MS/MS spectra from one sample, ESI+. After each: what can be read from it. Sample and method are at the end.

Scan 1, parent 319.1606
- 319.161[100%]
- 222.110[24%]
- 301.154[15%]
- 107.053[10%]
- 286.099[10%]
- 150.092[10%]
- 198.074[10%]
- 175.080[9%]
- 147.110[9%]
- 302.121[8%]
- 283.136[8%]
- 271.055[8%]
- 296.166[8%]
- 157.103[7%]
Losses from the precursor: 2 H2O to 283.136. Ion formula probably C15H24N2NaO4+. A better scan would help confirm this. Estimated probability 0.64. Eluted at 3.0 min.

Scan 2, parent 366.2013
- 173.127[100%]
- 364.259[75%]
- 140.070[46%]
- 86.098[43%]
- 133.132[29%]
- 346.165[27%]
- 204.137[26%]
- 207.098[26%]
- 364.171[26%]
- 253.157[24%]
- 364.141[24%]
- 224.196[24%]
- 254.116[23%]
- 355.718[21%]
Low-mass fragments fit 133.132 C6H17N2O+. Eluted at 3.0 min.

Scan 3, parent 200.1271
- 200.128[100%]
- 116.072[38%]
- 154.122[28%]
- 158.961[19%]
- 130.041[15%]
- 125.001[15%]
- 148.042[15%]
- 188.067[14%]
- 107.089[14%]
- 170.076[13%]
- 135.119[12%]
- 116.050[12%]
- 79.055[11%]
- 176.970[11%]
Losses from the precursor: CH2O2 to 154.122. Ion formula C10H18NO3+; adduct and structure open. A better scan would help confirm this. Eluted at 2.8 min.

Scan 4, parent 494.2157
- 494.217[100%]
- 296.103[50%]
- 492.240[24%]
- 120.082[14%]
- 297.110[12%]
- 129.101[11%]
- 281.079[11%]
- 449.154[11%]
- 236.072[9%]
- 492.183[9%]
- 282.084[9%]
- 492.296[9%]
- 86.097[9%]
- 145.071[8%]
Losses from the precursor: C2H7N to 449.154. Low-mass fragments fit 86.097 C5H12N+. Possible markers: 86.097 (leucine or isoleucine immonium). Eluted at 2.8 min.

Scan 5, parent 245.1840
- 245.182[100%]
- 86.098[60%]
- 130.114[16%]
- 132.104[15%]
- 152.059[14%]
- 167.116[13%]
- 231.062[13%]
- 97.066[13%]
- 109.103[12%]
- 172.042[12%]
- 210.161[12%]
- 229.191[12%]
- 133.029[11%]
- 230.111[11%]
Ion formula probably C12H25N2O3+. A better scan would help confirm this. Eluted at 2.9 min.

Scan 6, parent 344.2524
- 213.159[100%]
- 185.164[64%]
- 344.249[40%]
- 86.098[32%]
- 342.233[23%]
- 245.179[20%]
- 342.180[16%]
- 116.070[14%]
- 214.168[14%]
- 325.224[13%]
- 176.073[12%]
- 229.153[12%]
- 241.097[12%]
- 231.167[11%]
Likely formula C17H33N3O4 ([M+H]+, ion C17H34N3O4+). A better scan would help confirm this. Estimated probability 0.74. Eluted at 2.8 min.
Chance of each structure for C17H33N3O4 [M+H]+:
- Ile-Val-Ile, CCC(C)C(N)C(=O)NC(C(=O)NC(C(=O)O)C(C)CC)C(C)C (15%)
- Leu-Val-Ile, CCC(C)C(NC(=O)C(NC(=O)C(N)CC(C)C)C(C)C)C(=O)O (6%)
- Leu-Val-Leu, CC(C)CC(N)C(=O)NC(C(=O)NC(CC(C)C)C(=O)O)C(C)C (4%)
- Val-Ile-Ile, CCC(C)C(NC(=O)C(NC(=O)C(N)C(C)C)C(C)CC)C(=O)O (4%)
- Ile-Val-Leu, CCC(C)C(N)C(=O)NC(C(=O)NC(CC(C)C)C(=O)O)C(C)C (4%)
- something else (67%)

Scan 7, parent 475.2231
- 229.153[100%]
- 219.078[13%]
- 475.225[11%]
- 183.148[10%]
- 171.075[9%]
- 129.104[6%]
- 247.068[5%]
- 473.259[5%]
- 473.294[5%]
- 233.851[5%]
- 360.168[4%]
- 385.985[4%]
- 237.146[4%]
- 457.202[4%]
Likely formula C20H34N4O7S ([M+H]+, ion C20H35N4O7S+). A better scan would help confirm this. Estimated probability 0.92. Eluted at 2.8 min.
Chance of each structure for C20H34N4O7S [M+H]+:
- CCC(C)C(NC(=O)C1CCCN1C(=O)C(CCSC)NC(=O)C(N)CC(=O)O)C(=O)O (in silico) (8%)
- CSCCC(NC(=O)C(N)CC(=O)O)C(=O)N1CCCC1C(=O)NC(CC(C)C)C(=O)O (in silico) (3%)
- something else (89%)

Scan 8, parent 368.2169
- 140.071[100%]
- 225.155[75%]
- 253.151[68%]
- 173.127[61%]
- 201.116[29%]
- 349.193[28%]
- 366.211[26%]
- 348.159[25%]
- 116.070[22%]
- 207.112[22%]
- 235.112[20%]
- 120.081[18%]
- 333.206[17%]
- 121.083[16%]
Ion formula probably C18H30N3O5+. A better scan would help confirm this. Estimated probability 0.81. Eluted at 2.9 min.

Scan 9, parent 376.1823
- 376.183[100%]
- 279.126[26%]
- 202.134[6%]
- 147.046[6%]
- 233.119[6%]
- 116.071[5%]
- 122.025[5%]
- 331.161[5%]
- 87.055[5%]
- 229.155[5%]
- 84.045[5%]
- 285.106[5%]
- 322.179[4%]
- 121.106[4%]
Losses from the precursor: CH3NO to 331.161. Ion formula probably C19H26N3O5+. A better scan would help confirm this. Estimated probability 0.54. Eluted at 2.8 min.

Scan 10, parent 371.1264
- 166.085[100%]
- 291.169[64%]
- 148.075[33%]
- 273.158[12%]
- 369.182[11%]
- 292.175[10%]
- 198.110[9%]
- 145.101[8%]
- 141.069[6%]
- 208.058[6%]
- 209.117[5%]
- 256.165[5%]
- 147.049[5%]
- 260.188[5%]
Losses from the precursor: SO3 to 291.169. Ranked ion formulas (unconfirmed): C16H23N2O6S+ (74% of fragment height). Eluted at 3.0 min.

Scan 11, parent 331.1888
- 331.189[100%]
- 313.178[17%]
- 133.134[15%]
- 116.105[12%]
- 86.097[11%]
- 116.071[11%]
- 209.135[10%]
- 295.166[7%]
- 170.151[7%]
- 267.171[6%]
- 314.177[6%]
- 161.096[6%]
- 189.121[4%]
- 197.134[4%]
Losses from the precursor: H2O to 313.178, 2 H2O to 295.166, CH2O2 + H2O to 267.171. Low-mass fragments fit 133.134 C6H17N2O+, 116.071 C5H10NO2+, 86.097 C5H12N+. Possible markers: 86.097 (leucine or isoleucine immonium). Eluted at 2.7 min.

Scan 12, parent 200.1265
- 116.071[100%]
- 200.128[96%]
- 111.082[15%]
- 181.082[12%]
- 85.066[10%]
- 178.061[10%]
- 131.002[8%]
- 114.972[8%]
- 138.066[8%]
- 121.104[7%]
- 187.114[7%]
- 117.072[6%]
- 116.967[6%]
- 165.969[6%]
Ion formula probably C10H18NO3+. Estimated probability 0.61. Eluted at 2.9 min.

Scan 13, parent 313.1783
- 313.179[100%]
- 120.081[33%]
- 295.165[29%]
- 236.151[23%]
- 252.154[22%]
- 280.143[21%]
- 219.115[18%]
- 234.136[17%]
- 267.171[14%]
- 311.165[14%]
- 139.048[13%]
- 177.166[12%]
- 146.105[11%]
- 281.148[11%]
Losses from the precursor: H2O to 295.165, CH4O to 281.148, CH2O2 to 267.171. Ranked ion formulas (unconfirmed): C15H25N2O5+ (71% of fragment height). Eluted at 2.8 min.

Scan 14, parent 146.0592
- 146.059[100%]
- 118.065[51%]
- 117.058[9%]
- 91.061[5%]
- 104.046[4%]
Ion formula probably C9H8NO+. Estimated probability 0.65. Eluted at 2.9 min.

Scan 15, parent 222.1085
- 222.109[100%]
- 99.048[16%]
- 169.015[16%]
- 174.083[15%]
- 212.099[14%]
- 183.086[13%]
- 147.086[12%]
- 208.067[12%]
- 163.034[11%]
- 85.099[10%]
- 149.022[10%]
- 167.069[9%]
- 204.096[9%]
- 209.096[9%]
Losses from the precursor: H2O to 204.096, C3H9N to 163.034. Ion formula probably C10H17NNaO3+. This ion alone may not settle the call. Eluted at 2.9 min.

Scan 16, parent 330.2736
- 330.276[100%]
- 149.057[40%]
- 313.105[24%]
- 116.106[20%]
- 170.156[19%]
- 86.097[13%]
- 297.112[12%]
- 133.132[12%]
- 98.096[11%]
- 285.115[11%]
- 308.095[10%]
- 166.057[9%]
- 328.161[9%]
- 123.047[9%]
Low-mass fragments fit 133.132 C6H17N2O+, 98.096 C6H12N+, 86.097 C5H12N+. Possible markers: 86.097 (leucine or isoleucine immonium). Eluted at 2.8 min.

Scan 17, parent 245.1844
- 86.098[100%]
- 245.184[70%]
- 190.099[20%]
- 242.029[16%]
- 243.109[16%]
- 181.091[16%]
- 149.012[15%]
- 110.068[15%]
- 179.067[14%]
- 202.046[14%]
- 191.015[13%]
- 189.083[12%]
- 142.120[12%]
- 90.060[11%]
Ion formula C12H25N2O3+; adduct and structure open. A better scan would help confirm this. Eluted at 3.0 min.

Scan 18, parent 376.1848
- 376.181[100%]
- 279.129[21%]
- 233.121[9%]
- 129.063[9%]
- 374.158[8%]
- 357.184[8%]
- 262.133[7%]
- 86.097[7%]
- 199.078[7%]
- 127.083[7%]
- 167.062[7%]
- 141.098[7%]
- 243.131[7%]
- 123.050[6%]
Ion formula probably C19H26N3O5+. A better scan would help confirm this. Eluted at 2.8 min.

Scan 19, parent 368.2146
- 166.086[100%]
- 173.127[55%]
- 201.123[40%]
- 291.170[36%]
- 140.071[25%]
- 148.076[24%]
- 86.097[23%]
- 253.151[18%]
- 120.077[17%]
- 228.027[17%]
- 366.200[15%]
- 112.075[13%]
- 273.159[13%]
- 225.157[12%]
Ion formula probably C18H30N3O5+. A better scan would help confirm this. Estimated probability 0.62. Eluted at 2.9 min.

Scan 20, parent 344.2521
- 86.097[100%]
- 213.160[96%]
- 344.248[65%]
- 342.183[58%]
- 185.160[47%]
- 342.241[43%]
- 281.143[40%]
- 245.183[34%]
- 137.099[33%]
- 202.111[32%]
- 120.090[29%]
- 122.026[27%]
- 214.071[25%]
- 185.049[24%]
Ion formula probably C17H34N3O4+. A better scan would help confirm this. Eluted at 2.8 min.

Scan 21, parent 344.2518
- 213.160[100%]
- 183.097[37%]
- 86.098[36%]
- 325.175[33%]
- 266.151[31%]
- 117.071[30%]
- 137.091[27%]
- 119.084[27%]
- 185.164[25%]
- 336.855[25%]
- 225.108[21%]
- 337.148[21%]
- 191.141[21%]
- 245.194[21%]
Ion formula probably C17H34N3O4+. A better scan would help confirm this. Eluted at 2.8 min.

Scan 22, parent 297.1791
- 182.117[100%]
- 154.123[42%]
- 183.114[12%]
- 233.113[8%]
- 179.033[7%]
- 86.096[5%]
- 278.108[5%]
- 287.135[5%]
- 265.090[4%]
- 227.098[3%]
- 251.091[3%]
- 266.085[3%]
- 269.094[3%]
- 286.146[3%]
Likely formula C15H24N2O4 ([M+H]+, ion C15H25N2O4+). A better scan would help confirm this. Estimated probability 0.79. Eluted at 3.0 min.

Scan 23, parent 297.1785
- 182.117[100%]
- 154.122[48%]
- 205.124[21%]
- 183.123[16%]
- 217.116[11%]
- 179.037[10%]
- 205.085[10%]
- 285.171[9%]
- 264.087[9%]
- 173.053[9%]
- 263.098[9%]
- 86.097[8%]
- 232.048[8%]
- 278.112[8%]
Likely formula C15H24N2O4 ([M+H]+, ion C15H25N2O4+). A better scan would help confirm this. Estimated probability 0.71. Eluted at 3.0 min.

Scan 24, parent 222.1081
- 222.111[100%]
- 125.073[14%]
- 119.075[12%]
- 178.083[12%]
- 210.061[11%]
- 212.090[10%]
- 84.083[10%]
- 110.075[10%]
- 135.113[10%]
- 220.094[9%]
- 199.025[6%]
Ion formula probably C10H17NNaO3+. This ion alone may not settle the call. Eluted at 2.9 min.

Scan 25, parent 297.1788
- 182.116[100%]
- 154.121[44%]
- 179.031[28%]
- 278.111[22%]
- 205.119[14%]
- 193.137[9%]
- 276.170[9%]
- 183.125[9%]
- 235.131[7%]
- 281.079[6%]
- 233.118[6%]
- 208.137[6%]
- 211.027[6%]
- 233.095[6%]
Likely formula C15H24N2O4 ([M+H]+, ion C15H25N2O4+). A better scan would help confirm this. Estimated probability 0.72. Eluted at 3.0 min.

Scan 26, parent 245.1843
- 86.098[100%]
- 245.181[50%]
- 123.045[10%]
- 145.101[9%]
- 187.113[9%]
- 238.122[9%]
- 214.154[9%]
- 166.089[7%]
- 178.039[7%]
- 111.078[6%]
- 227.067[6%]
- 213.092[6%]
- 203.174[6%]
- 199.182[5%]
Ranked ion formulas (unconfirmed): C12H25N2O3+ (38% of fragment height). Eluted at 3.0 min.

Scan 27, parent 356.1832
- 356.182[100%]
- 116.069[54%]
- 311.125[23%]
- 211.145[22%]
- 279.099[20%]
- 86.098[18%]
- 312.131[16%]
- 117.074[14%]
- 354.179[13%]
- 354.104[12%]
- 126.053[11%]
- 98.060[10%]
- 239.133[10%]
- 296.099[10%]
Losses from the precursor: C2H7N to 311.125. Low-mass fragments fit 116.069 C5H10NO2+. Ranked ion formulas (unconfirmed): C14H31NO7P+ (60% of fragment height). Eluted at 2.9 min.

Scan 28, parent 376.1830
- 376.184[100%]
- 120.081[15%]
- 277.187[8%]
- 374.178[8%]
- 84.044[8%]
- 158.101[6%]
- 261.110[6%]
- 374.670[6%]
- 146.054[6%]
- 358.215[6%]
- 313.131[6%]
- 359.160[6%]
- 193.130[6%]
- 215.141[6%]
Ion formula probably C19H26N3O5+. A better scan would help confirm this. Estimated probability 0.71. Eluted at 2.8 min.

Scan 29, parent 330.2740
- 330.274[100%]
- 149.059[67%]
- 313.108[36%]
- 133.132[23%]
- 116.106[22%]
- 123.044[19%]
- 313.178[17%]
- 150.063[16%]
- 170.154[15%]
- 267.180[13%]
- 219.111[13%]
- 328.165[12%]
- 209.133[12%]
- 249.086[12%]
Low-mass fragments fit 170.154 C10H20NO+, 133.132 C6H17N2O+. Eluted at 2.8 min.

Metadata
Sample origin: Mus musculus
Instrument: maXis
Health: FVB, NASH driven HCC
Material: feces
Strain: C57Bl/6
Treatment: high-fat diet
Extract: ethanol-water (9:1)
Antibiotics: none
Method: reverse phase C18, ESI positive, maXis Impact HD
Time: 5 months
Data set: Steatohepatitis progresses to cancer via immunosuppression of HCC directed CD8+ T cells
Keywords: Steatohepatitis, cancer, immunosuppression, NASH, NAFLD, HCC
